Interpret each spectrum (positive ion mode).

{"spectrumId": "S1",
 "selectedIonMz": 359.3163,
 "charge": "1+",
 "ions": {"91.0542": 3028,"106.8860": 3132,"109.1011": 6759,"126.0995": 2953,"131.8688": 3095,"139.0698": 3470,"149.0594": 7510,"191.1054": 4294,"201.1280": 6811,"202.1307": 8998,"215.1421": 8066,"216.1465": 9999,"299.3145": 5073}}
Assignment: The ion is C21H43O4+. This scan alone may not settle the call. Observed at 30.9 min.

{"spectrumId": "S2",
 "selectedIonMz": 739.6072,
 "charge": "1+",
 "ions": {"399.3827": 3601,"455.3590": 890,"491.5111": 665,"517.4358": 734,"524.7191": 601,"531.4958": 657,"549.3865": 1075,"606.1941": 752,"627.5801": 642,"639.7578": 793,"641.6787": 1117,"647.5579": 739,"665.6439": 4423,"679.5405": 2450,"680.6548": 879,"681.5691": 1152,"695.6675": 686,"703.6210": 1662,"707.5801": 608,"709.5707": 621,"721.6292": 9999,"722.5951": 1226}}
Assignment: Best ion formula, uncertain: C42H84NaO8+. This ion alone may not settle the call. Some main peaks are unassigned, so the spectrum may be mixed. Observed at 31.0 min.

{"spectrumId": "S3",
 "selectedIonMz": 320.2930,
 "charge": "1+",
 "ions": {"95.0858": [370, "C7H11+"],"99.0450": 101,"102.1359": 72,"106.8894": 98,"109.1014": [468, "C8H13+"],"110.1046": 172,"121.1014": [106, "C9H13+ loss of C12H25NO"],"123.0804": [125, "C8H11O+ loss of C13H27N"],"123.1170": [204, "C9H15+ loss of C12H23NO"],"124.1202": 80,"135.0797": [142, "C9H11O+ loss of C12H27N"],"137.0966": [129, "C9H13O+ loss of C12H25N"],"137.1324": [101, "C10H17+ loss of C11H21NO"],"147.0811": [82, "C10H11O+ loss of C11H27N"],"165.0900": 76,"177.1628": [81, "C13H21+ loss of C8H17NO"],"237.2599": 70,"299.2635": 75,"302.2098": 210,"302.2835": [411, "C21H36N+ loss of H2O"],"316.1667": 81,"320.2936": [9999, "C21H38NO+ precursor"]}}
Assignment: Best ion formula, uncertain: C21H38NO+. Observed at 31.0 min.

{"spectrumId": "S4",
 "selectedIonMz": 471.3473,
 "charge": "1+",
 "ions": {"95.0858": [1679, "C7H11+"],"107.0856": [1637, "C8H11+"],"109.1013": [2682, "C8H13+"],"121.1012": [1855, "C9H13+"],"123.1169": [2193, "C9H15+"],"135.0805": [2917, "C9H11O+"],"135.1168": [1553, "C10H15+"],"137.0962": [1533, "C9H13O+"],"139.0755": [1976, "C8H11O2+"],"149.0961": [3466, "C10H13O+"],"149.1327": [1845, "C11H17+"],"153.0910": [2368, "C9H13O2+"],"163.1482": [4737, "C12H19+"],"165.1637": [3167, "C12H21+"],"177.0909": [2137, "C11H13O2+"],"187.1481": [2164, "C14H19+"],"191.1431": [2886, "C13H19O+"],"205.1586": [7951, "C14H21O+"],"209.1536": [3842, "C13H21O2+"],"233.1536": [9999, "C15H21O2+"],"247.1692": [2838, "C16H23O2+"],"251.1642": [5572, "C15H23O3+"]}}
Assignment: Likely formula C30H46O4 ([M+H]+, ion C30H47O4+). Observed at 31.0 min.

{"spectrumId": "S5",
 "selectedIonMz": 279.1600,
 "ions": {"95.0856": [534, "C7H11+ loss of C9H12O4"],"109.1011": [683, "C8H13+ loss of C8H10O4"],"111.0806": [423, "C7H11O+ loss of C9H12O3"],"123.1167": [555, "C9H15+ loss of C7H8O4"],"149.0232": [9999, "C8H5O3+ loss of C8H18O"],"261.2208": 460}}
Assignment: Likely formula C16H22O4 ([M+H]+, ion C16H23O4+). Likely class: Benzene and substituted derivatives. Observed at 31.1 min.
Ranked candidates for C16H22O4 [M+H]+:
Dibutyl phthalate, CCCCOC(=O)c1ccccc1C(=O)OCCCC: 0.30
Diisobutyl phthalate, CC(C)COC(=O)c1ccccc1C(=O)OCC(C)C: 0.07
MEHP, CCCCC(CC)COC(=O)c1ccccc1C(=O)O: 0.05
none of these: 0.58

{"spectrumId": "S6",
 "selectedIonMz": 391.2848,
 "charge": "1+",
 "ions": {"95.0855": [1232, "C7H11+"],"97.1014": [970, "C7H13+"],"109.1013": [1737, "C8H13+"],"110.0601": 826,"111.1168": [1015, "C8H15+"],"121.1011": [885, "C9H13+"],"123.0802": [717, "C8H11O+"],"123.1169": [1789, "C9H15+"],"135.1166": [597, "C10H15+"],"137.1323": [1001, "C10H17+"],"149.0232": [9999, "C8H5O3+"],"151.1479": [630, "C11H19+"],"153.0913": [557, "C9H13O2+"],"163.1480": [537, "C12H19+"],"167.0338": [636, "C8H7O4+"],"175.1480": [555, "C13H19+"],"236.2007": 1567,"237.2036": 520,"264.1957": 2049,"265.1986": 959,"372.3262": 1418,"391.2884": [2439, "C24H39O4+ precursor"]}}
Assignment: Best ion formula, uncertain: C24H39O4+. Likely class: Benzene and substituted derivatives. Observed at 31.2 min.

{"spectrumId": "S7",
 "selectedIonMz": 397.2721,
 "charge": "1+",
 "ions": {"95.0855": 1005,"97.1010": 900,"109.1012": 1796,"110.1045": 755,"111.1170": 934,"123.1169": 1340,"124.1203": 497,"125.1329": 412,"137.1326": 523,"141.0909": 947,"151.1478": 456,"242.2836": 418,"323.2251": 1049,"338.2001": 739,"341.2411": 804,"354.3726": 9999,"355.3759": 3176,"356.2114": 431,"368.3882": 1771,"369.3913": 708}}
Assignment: Low-mass fragments fit 137.1326 C10H17+, 123.1169 C9H15+, 111.1170 C8H15+, 109.1012 C8H13+, 97.1010 C7H13+, 95.0855 C7H11+. No confident formula. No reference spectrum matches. Observed at 31.2 min.

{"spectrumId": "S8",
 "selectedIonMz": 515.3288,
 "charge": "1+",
 "ions": {"347.1410": [1750, "C19H24O4P+ loss of C12H24"],"403.2035": [9999, "C23H32O4P+ loss of C8H16"],"459.2656": [4951, "C27H40O4P+ loss of C4H8"],"515.3282": [753, "C31H48O4P+ precursor"]}}
Assignment: Likely formula C31H47O4P ([M+H]+, ion C31H48O4P+). Observed at 31.5 min.

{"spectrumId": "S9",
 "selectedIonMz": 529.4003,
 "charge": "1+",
 "ions": {"417.3522": [637, "C31H45+ loss of CH8N2O4"],"471.5685": 423,"473.3369": [9999, "C28H45N2O4+ loss of C4H8"],"493.6719": 425,"494.5199": 622,"510.7847": 691,"511.5208": 2531,"512.5416": 541}}
Assignment: Best ion formula, uncertain: C32H53N2O4+. Observed at 31.5 min.
Ranked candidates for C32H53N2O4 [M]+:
Rocuronium, C=CC[N+]1(C2CC3C4CCC5CC(O)C(N6CCOCC6)CC5(C)C4CCC3(C)C2OC(C)=O)CCCC1: 0.26
none of these: 0.74

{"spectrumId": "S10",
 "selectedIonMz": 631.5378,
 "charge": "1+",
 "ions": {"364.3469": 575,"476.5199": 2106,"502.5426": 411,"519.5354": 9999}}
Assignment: Reads as inorganic or metal-containing ion. This scan alone may not settle the call. Observed at 31.6 min.

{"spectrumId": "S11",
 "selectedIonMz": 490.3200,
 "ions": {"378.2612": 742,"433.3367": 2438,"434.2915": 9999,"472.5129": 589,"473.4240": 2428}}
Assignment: Tentative formulas, best first: C25H48NO6S+ (65% of fragment height). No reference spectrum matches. Observed at 31.6 min.

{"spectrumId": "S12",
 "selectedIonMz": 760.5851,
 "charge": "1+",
 "ions": {"184.0150": [9999, "C7H7NO3P+"],"270.3257": 453,"281.0294": 587,"431.1252": 496,"504.2812": 427,"505.1664": 790,"575.5764": [1689, "C39H75O2+ loss of C3H8NO6P"],"742.7230": 1057,"743.6552": 471}}
Assignment: Probably PC 34:1, C42H82NO8P, as [M+H]+. Observed at 31.6 min.

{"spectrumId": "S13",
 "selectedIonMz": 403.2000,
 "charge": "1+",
 "ions": {"197.0360": [868, "C9H10O3P+"],"291.0779": [3641, "C15H16O4P+ loss of C8H16"],"347.1406": [9999, "C19H24O4P+ loss of C4H8"],"366.3238": 661,"384.3338": 1266,"403.2034": [8499, "C23H32O4P+ precursor"]}}
Assignment: Best ion formula, uncertain: C23H32O4P+. Observed at 31.7 min.
Ranked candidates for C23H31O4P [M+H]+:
Cc1cc2c(c(C(C)(C)C)c1)OP(=O)(O)Oc1c(cc(C)cc1C(C)(C)C)C2: 0.16
none of these: 0.84

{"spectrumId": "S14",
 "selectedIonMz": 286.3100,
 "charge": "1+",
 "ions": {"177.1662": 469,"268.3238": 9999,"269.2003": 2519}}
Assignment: Best ion formula, uncertain: C18H40NO+. This scan alone may not settle the call. Observed at 31.8 min.

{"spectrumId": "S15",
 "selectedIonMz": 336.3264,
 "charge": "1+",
 "ions": {"95.0857": [1803, "C7H11+"],"97.1013": [1471, "C7H13+"],"98.0966": [963, "C6H12N+"],"109.1013": [1821, "C8H13+"],"111.1170": [981, "C8H15+"],"114.0914": [897, "C6H12NO+"],"121.1012": [993, "C9H13+"],"123.1169": [1372, "C9H15+"],"128.1070": [934, "C7H14NO+"],"135.1169": [1016, "C10H15+"],"137.1325": [852, "C10H17+ loss of C12H25NO"],"142.1227": [808, "C8H16NO+ loss of C14H26"],"147.1169": [622, "C11H15+ loss of C11H27NO"],"149.1325": [900, "C11H17+ loss of C11H25NO"],"151.1482": [641, "C11H19+ loss of C11H23NO"],"156.1384": [663, "C9H18NO+ loss of C13H24"],"163.1481": [640, "C12H19+ loss of C10H23NO"],"170.1538": [680, "C10H20NO+ loss of C12H22"],"184.1694": [654, "C11H22NO+ loss of C11H20"],"301.2889": [5102, "C22H37+ loss of H2O + NH3"],"319.2997": [9550, "C22H39O+ loss of NH3"],"336.3270": [9999, "C22H42NO+ precursor"]}}
Assignment: The ion is C22H42NO+. Observed at 31.9 min.

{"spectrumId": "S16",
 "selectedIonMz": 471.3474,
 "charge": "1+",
 "ions": {"95.0856": [2646, "C7H11+"],"107.0856": [1420, "C8H11+"],"109.1012": [5273, "C8H13+"],"119.0856": [1534, "C9H11+"],"121.1012": [1933, "C9H13+"],"123.1169": [4196, "C9H15+"],"135.0805": [1504, "C9H11O+"],"139.0753": [2459, "C8H11O2+"],"151.1481": [2505, "C11H19+"],"153.0910": [2193, "C9H13O2+"],"163.1481": [4917, "C12H19+"],"165.1637": [8354, "C12H21+"],"181.1584": [1703, "C12H21O+"],"187.1480": [1672, "C14H19+"],"191.1430": [2250, "C13H19O+"],"205.1584": [4980, "C14H21O+"],"207.1379": [2265, "C13H19O2+"],"209.1534": [9999, "C13H21O2+"],"233.1536": [6015, "C15H21O2+"],"247.1690": [1560, "C16H23O2+"],"251.1640": [4653, "C15H23O3+"],"345.2058": [2510, "C21H29O4+ loss of C9H18"]}}
Assignment: Likely formula C30H46O4 ([M+H]+, ion C30H47O4+). Observed at 32.0 min.

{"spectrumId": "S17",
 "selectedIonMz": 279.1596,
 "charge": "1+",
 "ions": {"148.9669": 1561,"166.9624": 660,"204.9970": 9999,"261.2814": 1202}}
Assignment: The ion is C16H23O4+. This scan alone may not settle the call. Some main peaks are unassigned, so the spectrum may be mixed. Observed at 32.1 min.

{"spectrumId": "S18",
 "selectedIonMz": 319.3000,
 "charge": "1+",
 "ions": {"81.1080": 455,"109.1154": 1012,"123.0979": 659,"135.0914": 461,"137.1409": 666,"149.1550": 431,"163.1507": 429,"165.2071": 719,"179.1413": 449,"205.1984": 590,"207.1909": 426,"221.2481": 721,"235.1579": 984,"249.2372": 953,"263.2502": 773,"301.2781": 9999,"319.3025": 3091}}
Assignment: The ion is C22H39O+. This scan alone may not settle the call. Some main peaks are unassigned, so the spectrum may be mixed. Observed at 32.2 min.

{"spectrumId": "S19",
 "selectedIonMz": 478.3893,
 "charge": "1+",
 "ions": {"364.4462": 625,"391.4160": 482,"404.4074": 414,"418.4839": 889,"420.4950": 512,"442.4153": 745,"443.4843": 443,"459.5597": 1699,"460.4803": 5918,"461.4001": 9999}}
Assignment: Best ion formula, uncertain: C29H52NO4+. Some main peaks are unassigned, so the spectrum may be mixed. Observed at 32.2 min.

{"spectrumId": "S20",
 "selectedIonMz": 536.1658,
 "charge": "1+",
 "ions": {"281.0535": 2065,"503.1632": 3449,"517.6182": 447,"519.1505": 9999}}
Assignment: Reads as siloxane background ion. This scan alone may not settle the call. Observed at 32.3 min.

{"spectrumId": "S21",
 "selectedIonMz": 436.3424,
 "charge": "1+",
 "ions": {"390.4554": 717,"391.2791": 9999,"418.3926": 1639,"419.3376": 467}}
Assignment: Best ion formula, uncertain: C26H46NO4+. This scan alone may not settle the call. Some main peaks are unassigned, so the spectrum may be mixed. Observed at 32.4 min.

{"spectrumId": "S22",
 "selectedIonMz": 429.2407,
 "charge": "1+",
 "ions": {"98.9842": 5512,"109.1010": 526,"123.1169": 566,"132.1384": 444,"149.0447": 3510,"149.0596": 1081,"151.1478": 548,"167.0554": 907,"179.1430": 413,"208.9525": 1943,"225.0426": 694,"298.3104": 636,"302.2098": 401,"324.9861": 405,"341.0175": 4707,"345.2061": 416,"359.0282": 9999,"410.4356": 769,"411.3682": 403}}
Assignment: Reads as siloxane background ion. Observed at 32.5 min.

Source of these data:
Source: Homo sapiens
Acquired on: LTQ Orbitrap Velos
Study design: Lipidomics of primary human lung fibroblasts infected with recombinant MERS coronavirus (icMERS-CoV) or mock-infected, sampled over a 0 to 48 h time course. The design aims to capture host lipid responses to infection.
Treatment: mock infection (control)
Method: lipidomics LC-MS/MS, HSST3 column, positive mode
Material: primary lung fibroblasts
Time: 48 h
Project: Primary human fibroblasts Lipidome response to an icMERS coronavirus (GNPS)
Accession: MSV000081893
